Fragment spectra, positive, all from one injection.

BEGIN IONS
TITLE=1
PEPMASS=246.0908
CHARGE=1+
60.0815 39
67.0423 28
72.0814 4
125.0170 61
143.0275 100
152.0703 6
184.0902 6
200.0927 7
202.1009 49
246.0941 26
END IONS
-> Tentatively C[N+](C)(C)C(Cc1cnc(SO)[nH]1)C(=O)O or a related isomer (C9H16N3O3S, [M]+). Class: Carboxylic acids and derivatives. Confidence 0.51. RT 1.1 min.
Peak formulas, by exact mass: m/z 246.0941 precursor; m/z 202.1009 C8H16N3OS+ loss of CO2; m/z 184.0902 C8H14N3S+ loss of CH2O3; m/z 152.0703 C8H10NO2+ loss of CH6N2OS; m/z 143.0275 C5H7N2OS+ loss of C4H9NO2; m/z 125.0170 C5H5N2S+ loss of C4H11NO3; m/z 72.0814 C4H10N+ loss of C5H6N2O3S; m/z 60.0815 C3H10N+ loss of C6H6N2O3S
Possible structures (probability): 0.27 C[N+](C)(C)C(C(=O)[O-])C(O)c1c[nH]c(=S)[nH]1 as [M+H]+; 0.21 C[N+](C)(C)C(Cc1cnc(SO)[nH]1)C(=O)O as [M]+; 0.52 not listed

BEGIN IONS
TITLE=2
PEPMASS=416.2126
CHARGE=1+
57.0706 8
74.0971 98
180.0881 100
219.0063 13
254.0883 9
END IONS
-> By mass alone: 74.0971 C4H12N+, 57.0706 C4H9+. No formula scored well. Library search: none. RT 1.1 min.

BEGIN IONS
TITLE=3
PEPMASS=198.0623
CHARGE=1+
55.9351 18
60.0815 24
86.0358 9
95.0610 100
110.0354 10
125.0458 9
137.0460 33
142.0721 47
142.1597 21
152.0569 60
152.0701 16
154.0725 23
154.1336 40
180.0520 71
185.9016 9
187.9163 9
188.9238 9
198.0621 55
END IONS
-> Ion C6H8N5O3+, likely [M+H]+ of C6H7N5O3; structure open. Confidence 0.86. RT 1.2 min.
Peak formulas, by exact mass: m/z 198.0621 precursor; m/z 180.0520 C6H6N5O2+ loss of H2O; m/z 154.0725 C5H8N5O+ loss of CO2; m/z 152.0569 C5H6N5O+ loss of CH2O2; m/z 137.0460 C5H5N4O+ loss of CH3NO2; m/z 125.0458 C4H5N4O+ loss of C2H3NO2; m/z 110.0354 C4H4N3O+ loss of C2H4N2O2; m/z 95.0610 C5H7N2+ loss of CHN3O3
Possible structures for C6H7N5O3 [M+H]+ (probability): 0.12 Nc1nc(CC(=O)O)nc(NC=O)n1 (in silico); 0.06 (2,6-diamino-5-formamidopyrimidin-4-yl) formate, Nc1nc(N)c(NC=O)c(OC=O)n1; 0.82 not listed

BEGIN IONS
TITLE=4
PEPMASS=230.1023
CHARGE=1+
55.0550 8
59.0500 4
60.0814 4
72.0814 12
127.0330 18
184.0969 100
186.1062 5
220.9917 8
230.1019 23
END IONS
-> Ion C10H16NO5+, likely [M+H]+ of C10H15NO5; structure open. Class: Carboxylic acids and derivatives. Confidence 0.80. RT 1.3 min.
Peak formulas, by exact mass: m/z 230.1019 precursor; m/z 184.0969 C9H14NO3+ loss of CH2O2; m/z 72.0814 C4H10N+ loss of C6H6O5; m/z 60.0814 C3H10N+ loss of C7H6O5; m/z 59.0500 C3H7O+ loss of C7H9NO4; m/z 55.0550 C4H7+ loss of C6H9NO5
Possible structures for C10H15NO5 [M+H]+ (probability): 0.16 CC(C)C(C(=O)O)N1C(=O)CCC1C(=O)O (in silico); 0.05 CC(C)C(C(=O)O)N1CC(C(=O)O)CC1=O; 0.79 not listed

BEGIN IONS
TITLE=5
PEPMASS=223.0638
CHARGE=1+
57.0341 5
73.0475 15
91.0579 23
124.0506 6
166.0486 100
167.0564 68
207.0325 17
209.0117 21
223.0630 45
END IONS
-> By mass alone: 124.0506 C5H6N3O+. No formula scored well. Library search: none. RT 2.9 min.

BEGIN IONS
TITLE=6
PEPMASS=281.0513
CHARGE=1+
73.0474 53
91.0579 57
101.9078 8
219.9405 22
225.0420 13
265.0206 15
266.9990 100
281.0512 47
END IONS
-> Likely siloxane background ion. Confidence 0.95. RT 4.9 min.

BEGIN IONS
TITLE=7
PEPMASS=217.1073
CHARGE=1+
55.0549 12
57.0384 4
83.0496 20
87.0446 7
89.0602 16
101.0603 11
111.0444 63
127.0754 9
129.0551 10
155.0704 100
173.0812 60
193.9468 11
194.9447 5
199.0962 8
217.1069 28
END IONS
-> Tentatively Lactone G (AA-DEG), O=C1CCCCC(=O)OCCOCCO1 (C10H16O5, [M+H]+). Confidence 0.61. RT 5.2 min.
Peak formulas, by exact mass: m/z 217.1069 precursor; m/z 199.0962 C10H15O4+ loss of H2O; m/z 173.0812 C8H13O4+ loss of C2H4O; m/z 155.0704 C8H11O3+ loss of C2H6O2; m/z 129.0551 C6H9O3+ loss of C4H8O2; m/z 127.0754 C7H11O2+ loss of C3H6O3; m/z 111.0444 C6H7O2+ loss of C4H10O3; m/z 101.0603 C5H9O2+ loss of C5H8O3; m/z 89.0602 C4H9O2+ loss of C6H8O3; m/z 87.0446 C4H7O2+ loss of C6H10O3; m/z 83.0496 C5H7O+ loss of C5H10O4; m/z 55.0549 C4H7+ loss of C6H10O5
Possible structures for C10H16O5 [M+H]+ (probability): 0.61 Lactone G (AA-DEG), O=C1CCCCC(=O)OCCOCCO1; 0.39 not listed

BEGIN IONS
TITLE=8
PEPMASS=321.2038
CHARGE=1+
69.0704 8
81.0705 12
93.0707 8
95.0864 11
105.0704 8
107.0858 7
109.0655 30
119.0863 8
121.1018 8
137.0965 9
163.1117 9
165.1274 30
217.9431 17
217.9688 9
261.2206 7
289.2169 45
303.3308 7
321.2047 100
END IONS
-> The ion is C17H30NaO4+. This ion alone may not settle the call. Confidence 0.96. RT 11.3 min.
Peak formulas, by exact mass: m/z 321.2047 precursor; m/z 165.1274 C11H17O+ loss of C6H13NaO3; m/z 163.1117 C11H15O+ loss of C6H15NaO3; m/z 137.0965 C9H13O+ loss of C8H17NaO3; m/z 121.1018 C9H13+; m/z 119.0863 C9H11+; m/z 109.0655 C7H9O+; m/z 107.0858 C8H11+; m/z 105.0704 C8H9+; m/z 95.0864 C7H11+; m/z 93.0707 C7H9+; m/z 81.0705 C6H9+; m/z 69.0704 C5H9+

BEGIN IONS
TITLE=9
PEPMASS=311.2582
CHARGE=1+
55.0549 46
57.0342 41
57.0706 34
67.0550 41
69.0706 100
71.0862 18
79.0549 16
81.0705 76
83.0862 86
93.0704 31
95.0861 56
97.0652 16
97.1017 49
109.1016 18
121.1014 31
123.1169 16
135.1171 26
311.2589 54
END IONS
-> Ion C19H35O3+, likely [M+H-H2O]+ of C19H36O4; structure open. Confidence 0.89. RT 11.4 min.
Peak formulas, by exact mass: m/z 311.2589 precursor; m/z 135.1171 C10H15+ loss of C9H20O3; m/z 123.1169 C9H15+ loss of C10H20O3; m/z 121.1014 C9H13+ loss of C10H22O3; m/z 109.1016 C8H13+; m/z 97.1017 C7H13+; m/z 97.0652 C6H9O+; m/z 95.0861 C7H11+; m/z 93.0704 C7H9+; m/z 83.0862 C6H11+; m/z 81.0705 C6H9+; m/z 79.0549 C6H7+; m/z 71.0862 C5H11+; m/z 69.0706 C5H9+; m/z 67.0550 C5H7+; m/z 57.0706 C4H9+; m/z 57.0342 C3H5O+; m/z 55.0549 C4H7+

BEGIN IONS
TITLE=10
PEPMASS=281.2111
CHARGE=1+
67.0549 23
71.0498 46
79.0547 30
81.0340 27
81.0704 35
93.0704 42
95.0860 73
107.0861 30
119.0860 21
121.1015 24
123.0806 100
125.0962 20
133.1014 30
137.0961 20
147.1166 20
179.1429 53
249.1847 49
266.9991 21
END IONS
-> The ion is C17H29O3+. Confidence 1.00. RT 12.0 min.
Peak formulas, by exact mass: m/z 249.1847 C16H25O2+ loss of CH4O; m/z 179.1429 C12H19O+ loss of C5H10O2; m/z 147.1166 C11H15+ loss of C6H14O3; m/z 137.0961 C9H13O+ loss of C8H16O2; m/z 133.1014 C10H13+ loss of C7H16O3; m/z 125.0962 C8H13O+ loss of C9H16O2; m/z 123.0806 C8H11O+ loss of C9H18O2; m/z 121.1015 C9H13+ loss of C8H16O3; m/z 119.0860 C9H11+ loss of C8H18O3; m/z 107.0861 C8H11+ loss of C9H18O3; m/z 95.0860 C7H11+ loss of C10H18O3; m/z 93.0704 C7H9+ loss of C10H20O3; m/z 81.0704 C6H9+; m/z 81.0340 C5H5O+; m/z 79.0547 C6H7+; m/z 71.0498 C4H7O+; m/z 67.0549 C5H7+

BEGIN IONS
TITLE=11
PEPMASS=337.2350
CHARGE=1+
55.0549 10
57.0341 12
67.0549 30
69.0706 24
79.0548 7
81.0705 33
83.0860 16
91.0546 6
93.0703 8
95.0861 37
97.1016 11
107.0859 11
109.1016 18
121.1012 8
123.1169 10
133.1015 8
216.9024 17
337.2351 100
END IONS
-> Tentative composition C18H34NaO4+. Confidence 0.53. RT 12.0 min.
Peak formulas, by exact mass: m/z 337.2351 precursor; m/z 133.1015 C10H13+; m/z 123.1169 C9H15+; m/z 121.1012 C9H13+; m/z 109.1016 C8H13+; m/z 107.0859 C8H11+; m/z 97.1016 C7H13+; m/z 95.0861 C7H11+; m/z 93.0703 C7H9+; m/z 91.0546 C7H7+; m/z 83.0860 C6H11+; m/z 81.0705 C6H9+; m/z 79.0548 C6H7+; m/z 69.0706 C5H9+; m/z 67.0549 C5H7+; m/z 57.0341 C3H5O+; m/z 55.0549 C4H7+

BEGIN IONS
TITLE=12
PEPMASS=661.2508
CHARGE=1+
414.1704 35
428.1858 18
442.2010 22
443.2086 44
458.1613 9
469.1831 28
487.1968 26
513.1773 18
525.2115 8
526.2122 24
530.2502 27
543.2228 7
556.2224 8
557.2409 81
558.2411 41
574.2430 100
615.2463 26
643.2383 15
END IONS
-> Tentative composition C34H37N4O10+. Confidence 0.61. RT 12.1 min.
Peak formulas, by exact mass: m/z 615.2463 C33H35N4O8+ loss of CH2O2; m/z 526.2122 C31H30N2O6+•; m/z 487.1968 C26H31O9+ loss of C8H6N4O; m/z 469.1831 C21H29N2O10+ loss of C13H8N2; m/z 458.1613 C27H24NO6+; m/z 414.1704 C26H24NO4+
Possible structures for C34H36N4O10 [M+H]+ (probability): 0.49 Cc1c2[nH]c(c1CCC(=O)O)C=c1[nH]c(c(C)c1CCC(=O)O)=CC1=C(O)C(C)(CC(=O)O)C(=CC3=NC(=C2)C(C)(CC(=O)O)C3=O)N1; 0.51 not listed

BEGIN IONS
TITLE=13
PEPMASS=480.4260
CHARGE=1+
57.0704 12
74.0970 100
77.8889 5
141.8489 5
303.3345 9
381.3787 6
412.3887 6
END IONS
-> Tentative composition C26H58NO6+. Class: Organooxygen compounds. Confidence 0.87. RT 12.2 min.
Peak formulas, by exact mass: m/z 57.0704 C4H9+

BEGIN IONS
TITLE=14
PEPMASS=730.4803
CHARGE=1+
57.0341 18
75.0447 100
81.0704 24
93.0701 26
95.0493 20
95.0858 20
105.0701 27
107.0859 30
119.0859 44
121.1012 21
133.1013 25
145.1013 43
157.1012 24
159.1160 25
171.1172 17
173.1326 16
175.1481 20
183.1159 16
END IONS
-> By mass alone: 173.1326 C13H17+, 171.1172 C13H15+, 157.1012 C12H13+, 145.1013 C11H13+, 133.1013 C10H13+, 121.1012 C9H13+, 119.0859 C9H11+, 107.0859 C8H11+, 105.0701 C8H9+, 95.0858 C7H11+, 95.0493 C6H7O+, 93.0701 C7H9+, 81.0704 C6H9+, 75.0447 C3H7O2+, 57.0341 C3H5O+. No formula scored well. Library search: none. RT 12.5 min.

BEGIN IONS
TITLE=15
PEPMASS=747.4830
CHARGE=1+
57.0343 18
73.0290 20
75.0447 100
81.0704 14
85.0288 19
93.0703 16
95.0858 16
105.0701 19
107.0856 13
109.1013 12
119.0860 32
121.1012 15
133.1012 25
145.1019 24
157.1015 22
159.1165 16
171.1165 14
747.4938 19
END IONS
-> Tentative composition C46H67O8+. Confidence 0.59. RT 12.5 min.
Peak formulas, by exact mass: m/z 747.4938 precursor; m/z 171.1165 C13H15+; m/z 159.1165 C12H15+; m/z 157.1015 C12H13+; m/z 145.1019 C11H13+; m/z 133.1012 C10H13+; m/z 121.1012 C9H13+; m/z 119.0860 C9H11+; m/z 109.1013 C8H13+; m/z 107.0856 C8H11+; m/z 105.0701 C8H9+; m/z 95.0858 C7H11+; m/z 93.0703 C7H9+; m/z 85.0288 C4H5O2+; m/z 81.0704 C6H9+; m/z 75.0447 C3H7O2+; m/z 73.0290 C3H5O2+; m/z 57.0343 C3H5O+

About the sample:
Organism or sample type: Stanieria cyanosphaera SAG 33.87
Mass spectrometer: Q Exactive HF
Extract: 80% methanol
Material: cell pellet
Setting: shaking flask culture
Project: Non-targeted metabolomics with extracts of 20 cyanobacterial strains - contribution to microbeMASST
